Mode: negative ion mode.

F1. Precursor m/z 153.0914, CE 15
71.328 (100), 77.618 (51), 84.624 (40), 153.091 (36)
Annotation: Tentative composition C9H13O2-. This scan alone may not settle the call. Some main peaks are unassigned, so the spectrum may be mixed. RT = 220 s

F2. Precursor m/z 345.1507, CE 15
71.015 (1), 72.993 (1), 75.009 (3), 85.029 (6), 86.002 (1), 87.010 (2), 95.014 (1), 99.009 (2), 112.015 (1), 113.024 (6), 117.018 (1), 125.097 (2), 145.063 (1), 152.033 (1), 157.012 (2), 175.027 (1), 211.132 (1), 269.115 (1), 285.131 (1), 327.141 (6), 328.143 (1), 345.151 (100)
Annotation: Mass differences fit H2O to 327.141, C2H4O2 to 285.131. RT = 239 s

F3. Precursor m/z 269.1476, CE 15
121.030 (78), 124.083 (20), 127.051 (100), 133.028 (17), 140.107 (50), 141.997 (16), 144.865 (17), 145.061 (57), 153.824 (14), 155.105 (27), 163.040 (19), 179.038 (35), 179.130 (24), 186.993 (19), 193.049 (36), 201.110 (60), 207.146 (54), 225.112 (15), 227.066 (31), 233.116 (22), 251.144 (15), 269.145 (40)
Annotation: Mass differences fit C5H7NO3 to 140.107. RT = 223 s

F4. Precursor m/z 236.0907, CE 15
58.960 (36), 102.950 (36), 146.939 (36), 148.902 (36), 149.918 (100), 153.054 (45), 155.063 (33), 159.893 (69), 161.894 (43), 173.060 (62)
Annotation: Tentative composition C12H14NO4-. This scan alone may not settle the call. Some main peaks are unassigned, so the spectrum may be mixed. RT = 211 s

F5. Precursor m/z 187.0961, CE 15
80.027 (5), 95.050 (3), 97.066 (17, C6H9O-), 97.098 (7), 98.072 (5), 106.042 (4), 107.048 (20), 108.055 (5), 109.056 (7), 119.012 (4), 123.081 (46, C8H11O-), 125.097 (100, C8H13O-), 126.099 (4), 131.050 (4), 132.005 (4), 143.108 (3), 169.085 (4), 187.095 (24)
Annotation: [M-H]- of C9H16O4, probably Azelaic acid, O=C(O)CCCCCCCC(=O)O. RT = 260 s.
Chance of each structure for C9H16O4 [M-H]-: Azelaic acid, O=C(O)CCCCCCCC(=O)O 85% | other 15%

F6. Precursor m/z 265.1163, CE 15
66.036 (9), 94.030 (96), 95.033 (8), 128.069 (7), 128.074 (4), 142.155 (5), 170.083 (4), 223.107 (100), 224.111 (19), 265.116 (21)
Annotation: Mass differences fit C2H2O to 223.107. RT = 214 s

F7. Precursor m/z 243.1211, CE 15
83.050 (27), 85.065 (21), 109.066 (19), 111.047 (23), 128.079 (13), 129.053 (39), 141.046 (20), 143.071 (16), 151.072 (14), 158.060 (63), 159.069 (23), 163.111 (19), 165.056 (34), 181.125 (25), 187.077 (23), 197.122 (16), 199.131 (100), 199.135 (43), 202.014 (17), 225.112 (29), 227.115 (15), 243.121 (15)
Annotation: Mass differences fit CO2 to 199.131. RT = 198 s

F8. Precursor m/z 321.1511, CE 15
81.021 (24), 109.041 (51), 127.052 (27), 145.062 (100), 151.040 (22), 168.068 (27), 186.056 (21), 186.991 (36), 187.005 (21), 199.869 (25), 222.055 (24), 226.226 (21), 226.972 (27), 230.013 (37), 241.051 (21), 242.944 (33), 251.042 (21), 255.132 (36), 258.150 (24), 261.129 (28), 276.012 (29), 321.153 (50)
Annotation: Mass differences fit C2H4O2 to 261.129. RT = 204 s

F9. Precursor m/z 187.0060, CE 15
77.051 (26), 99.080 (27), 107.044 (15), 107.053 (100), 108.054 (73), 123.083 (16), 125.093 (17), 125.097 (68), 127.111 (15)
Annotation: Ion formula C7H7O4S-; adduct and structure open. This scan alone may not settle the call. Some main peaks are unassigned, so the spectrum may be mixed. The spectrum may be mixed. RT = 251 s

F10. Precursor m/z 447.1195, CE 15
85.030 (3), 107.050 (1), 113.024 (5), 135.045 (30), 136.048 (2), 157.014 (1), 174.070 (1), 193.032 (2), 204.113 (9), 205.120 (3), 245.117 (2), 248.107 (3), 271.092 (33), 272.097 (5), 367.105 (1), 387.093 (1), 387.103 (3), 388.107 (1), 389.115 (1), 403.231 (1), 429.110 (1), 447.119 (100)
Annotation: Tentative formulas, best first: C16H23N4O9S- 0.29. RT = 247 s

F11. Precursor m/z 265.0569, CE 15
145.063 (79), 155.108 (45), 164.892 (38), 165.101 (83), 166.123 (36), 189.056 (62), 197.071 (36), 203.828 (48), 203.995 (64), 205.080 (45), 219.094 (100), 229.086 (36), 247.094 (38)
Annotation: Tentative composition C13H10N2NaO3-. Another ion of the same compound would help confirm this. Some main peaks are unassigned, so the spectrum may be mixed. RT = 232 s

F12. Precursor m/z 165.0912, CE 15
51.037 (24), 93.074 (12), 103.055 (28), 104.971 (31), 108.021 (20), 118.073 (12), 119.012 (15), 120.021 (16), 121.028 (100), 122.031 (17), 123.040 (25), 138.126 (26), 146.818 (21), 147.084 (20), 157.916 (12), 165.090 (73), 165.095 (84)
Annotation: Ion C10H13O2-, likely [M-H]- of C10H14O2; structure open. RT = 209 s

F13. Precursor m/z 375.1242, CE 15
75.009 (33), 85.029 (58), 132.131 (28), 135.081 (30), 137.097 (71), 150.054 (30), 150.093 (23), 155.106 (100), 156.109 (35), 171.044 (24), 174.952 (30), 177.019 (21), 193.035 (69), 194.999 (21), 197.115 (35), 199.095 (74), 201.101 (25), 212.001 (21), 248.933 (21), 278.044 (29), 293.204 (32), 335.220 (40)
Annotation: No annotation. RT = 203 s

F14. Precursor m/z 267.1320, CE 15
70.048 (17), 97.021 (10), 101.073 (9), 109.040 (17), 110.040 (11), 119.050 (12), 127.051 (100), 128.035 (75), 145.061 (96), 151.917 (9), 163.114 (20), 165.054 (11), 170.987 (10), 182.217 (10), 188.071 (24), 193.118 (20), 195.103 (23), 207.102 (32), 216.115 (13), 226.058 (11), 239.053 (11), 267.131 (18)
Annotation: Not annotated. RT = 206 s

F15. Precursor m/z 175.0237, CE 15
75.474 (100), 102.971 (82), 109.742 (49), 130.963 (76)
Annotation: Tentative composition C6H7O6-. This scan alone may not settle the call. Some main peaks are unassigned, so the spectrum may be mixed. RT = 235 s

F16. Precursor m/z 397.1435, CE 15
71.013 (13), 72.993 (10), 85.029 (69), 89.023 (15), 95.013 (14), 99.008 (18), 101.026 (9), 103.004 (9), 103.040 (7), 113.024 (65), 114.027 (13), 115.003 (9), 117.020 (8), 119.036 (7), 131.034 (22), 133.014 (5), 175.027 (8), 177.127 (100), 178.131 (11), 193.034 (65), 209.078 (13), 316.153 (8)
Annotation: Tentative formulas, best first: C18H25N2O6S- 0.38. RT = 259 s

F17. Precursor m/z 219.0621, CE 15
94.068 (4), 145.027 (5, C7H6NaO2-), 147.042 (100, C7H8NaO2-), 148.046 (20), 161.062 (3), 165.052 (16), 219.060 (23)
Annotation: Ion C10H12NaO4-, likely [M+Na-2H]- of C10H14O4; structure open. Another ion of the same compound would help confirm this. RT = 218 s

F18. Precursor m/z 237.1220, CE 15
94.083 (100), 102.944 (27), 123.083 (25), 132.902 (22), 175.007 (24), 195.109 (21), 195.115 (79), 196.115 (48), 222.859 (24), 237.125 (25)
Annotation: Tentative composition C12H17N2O3-. This scan alone may not settle the call. Some main peaks are unassigned, so the spectrum may be mixed. RT = 269 s

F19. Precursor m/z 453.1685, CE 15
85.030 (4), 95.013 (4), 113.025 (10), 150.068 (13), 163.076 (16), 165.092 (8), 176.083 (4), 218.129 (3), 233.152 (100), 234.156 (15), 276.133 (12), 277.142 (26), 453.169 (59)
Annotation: Reads as metal adduct ion. RT = 215 s

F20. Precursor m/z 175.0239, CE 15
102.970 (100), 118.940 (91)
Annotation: Tentative composition C6H7O6-. This scan alone may not settle the call. Some main peaks are unassigned, so the spectrum may be mixed. RT = 252 s

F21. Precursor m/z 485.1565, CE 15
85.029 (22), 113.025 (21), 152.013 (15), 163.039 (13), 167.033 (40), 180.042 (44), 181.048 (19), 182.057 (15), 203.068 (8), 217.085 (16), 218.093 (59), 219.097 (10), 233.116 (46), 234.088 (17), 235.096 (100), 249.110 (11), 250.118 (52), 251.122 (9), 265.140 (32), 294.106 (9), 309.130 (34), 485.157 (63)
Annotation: No annotation. RT = 262 s

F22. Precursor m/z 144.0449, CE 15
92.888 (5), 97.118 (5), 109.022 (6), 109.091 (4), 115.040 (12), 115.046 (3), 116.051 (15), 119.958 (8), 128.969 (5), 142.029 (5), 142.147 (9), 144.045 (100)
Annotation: Ion C9H6NO-, likely [M-H]- of C9H7NO; structure open. RT = 234 s

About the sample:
MS platform: Waters SYNAPT G2-S
